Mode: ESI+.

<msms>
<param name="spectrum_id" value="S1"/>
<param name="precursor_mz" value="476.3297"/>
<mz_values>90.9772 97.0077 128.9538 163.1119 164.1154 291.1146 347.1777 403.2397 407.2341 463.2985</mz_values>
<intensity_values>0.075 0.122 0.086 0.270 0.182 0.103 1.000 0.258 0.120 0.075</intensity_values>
<ion>"" "" "" "" "" "" "C20H28O3P+" "" "" ""</ion>
</msms>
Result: [M+NH4]+ of C28H43O3P; best candidate, uncertain: bis(2,4-ditert-butylphenyl) hydrogen phosphite, CC(C)(C)c1ccc(OP(O)Oc2ccc(C(C)(C)C)cc2C(C)(C)C)c(C(C)(C)C)c1. Likely class: Benzene and substituted derivatives. This scan alone may not settle the call. (p = 0.52). Elutes at 12.3 min. Energy setting: 27.5.
Ranked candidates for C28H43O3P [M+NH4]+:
bis(2,4-ditert-butylphenyl) hydrogen phosphite, CC(C)(C)c1ccc(OP(O)Oc2ccc(C(C)(C)C)cc2C(C)(C)C)c(C(C)(C)C)c1 52%
something else 48%

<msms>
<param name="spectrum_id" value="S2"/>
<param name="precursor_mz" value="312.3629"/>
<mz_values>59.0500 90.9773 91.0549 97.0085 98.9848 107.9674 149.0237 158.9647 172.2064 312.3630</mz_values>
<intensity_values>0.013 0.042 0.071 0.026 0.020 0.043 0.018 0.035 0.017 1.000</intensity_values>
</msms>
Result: Small ions: 172.2064 C11H26N+, 91.0549 C7H7+, 59.0500 C3H7O+. Formula: undetermined. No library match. Elutes at 12.3 min. Energy setting: 27.5.

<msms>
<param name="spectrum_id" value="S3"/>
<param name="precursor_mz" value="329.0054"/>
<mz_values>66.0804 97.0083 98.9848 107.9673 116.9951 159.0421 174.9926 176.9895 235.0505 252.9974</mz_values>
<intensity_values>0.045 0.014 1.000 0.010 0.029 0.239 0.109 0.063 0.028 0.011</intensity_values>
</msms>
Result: Ion formula probably C9H19Cl3O4P+. What was isolated is the M+2 isotope of that ion. Elutes at 12.3 min. Energy setting: 27.5.

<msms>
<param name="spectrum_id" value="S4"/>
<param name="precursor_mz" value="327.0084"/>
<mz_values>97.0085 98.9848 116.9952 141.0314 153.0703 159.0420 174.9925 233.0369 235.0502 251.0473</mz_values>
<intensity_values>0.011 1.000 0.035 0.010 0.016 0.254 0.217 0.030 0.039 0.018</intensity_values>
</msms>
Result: Ion formula probably C9H19Cl3O4P+. Elutes at 12.3 min. Energy setting: 27.5.

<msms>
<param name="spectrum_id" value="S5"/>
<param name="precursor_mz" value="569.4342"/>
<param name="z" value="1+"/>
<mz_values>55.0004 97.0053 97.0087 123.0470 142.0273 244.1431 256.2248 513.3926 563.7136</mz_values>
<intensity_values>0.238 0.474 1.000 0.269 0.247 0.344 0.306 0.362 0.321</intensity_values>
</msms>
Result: Composition C35H62KO3+; not identified further. Another ion of the same compound would help confirm this. Elutes at 12.3 min. Energy setting: 27.5.

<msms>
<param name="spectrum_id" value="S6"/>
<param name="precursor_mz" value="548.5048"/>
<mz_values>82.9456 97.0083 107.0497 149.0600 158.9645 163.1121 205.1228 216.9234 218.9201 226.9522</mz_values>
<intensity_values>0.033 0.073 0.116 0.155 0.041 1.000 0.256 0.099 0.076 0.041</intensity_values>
<ion>"" "" "C7H7O+" "C9H9O2+" "" "C11H15O+" "C13H17O2+" "" "" ""</ion>
</msms>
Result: [M+NH4]+ of C35H62O3; probably Irganox 1076, CCCCCCCCCCCCCCCCCCOC(=O)CCc1cc(C(C)(C)C)c(O)c(C(C)(C)C)c1 or a near isomer. Likely class: Fatty Acyls. (p = 0.73). Elutes at 12.3 min. Energy setting: 27.5.
Ranked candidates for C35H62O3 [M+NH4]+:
docosyl 3-(3-tert-butyl-4-hydroxyphenyl)propanoate, CCCCCCCCCCCCCCCCCCCCCCOC(=O)CCc1ccc(O)c(C(C)(C)C)c1 30%
Irganox 1076, CCCCCCCCCCCCCCCCCCOC(=O)CCc1cc(C(C)(C)C)c(O)c(C(C)(C)C)c1 14%
octadecyl 3-(2,5-ditert-butyl-4-hydroxyphenyl)propanoate, CCCCCCCCCCCCCCCCCCOC(=O)CCc1cc(C(C)(C)C)c(O)cc1C(C)(C)C 4%
something else 52%

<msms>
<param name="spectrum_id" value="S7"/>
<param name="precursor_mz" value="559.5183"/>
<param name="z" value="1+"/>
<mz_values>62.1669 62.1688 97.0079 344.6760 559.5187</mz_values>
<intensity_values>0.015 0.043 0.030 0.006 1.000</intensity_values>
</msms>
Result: Composition C34H68N2NaO2+; not identified further. Another ion of the same compound would help confirm this. Elutes at 12.3 min. Energy setting: 27.5.

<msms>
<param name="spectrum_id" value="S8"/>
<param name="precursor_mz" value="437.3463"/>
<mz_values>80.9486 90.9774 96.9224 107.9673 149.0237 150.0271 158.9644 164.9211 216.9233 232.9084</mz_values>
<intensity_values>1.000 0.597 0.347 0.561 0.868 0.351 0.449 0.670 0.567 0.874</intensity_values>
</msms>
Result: Composition C26H46NO4+; not identified further. What was isolated is the M+1 isotope of that ion. Elutes at 12.3 min. Energy setting: 27.5.

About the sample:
Organism or sample type: Homo sapiens
Acquired on: Thermo Q Exactive Orbitrap
Preparation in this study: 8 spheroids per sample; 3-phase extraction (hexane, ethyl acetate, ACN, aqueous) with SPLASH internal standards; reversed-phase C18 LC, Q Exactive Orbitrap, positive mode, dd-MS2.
Sample metadata: strain: TERT-hWA; treatment: adipogenic differentiation cocktail; extract: hexane phase; method: hexane phase; reversed phase C18; positive mode; time: day 6; material: Adipocyte spheroids
Project: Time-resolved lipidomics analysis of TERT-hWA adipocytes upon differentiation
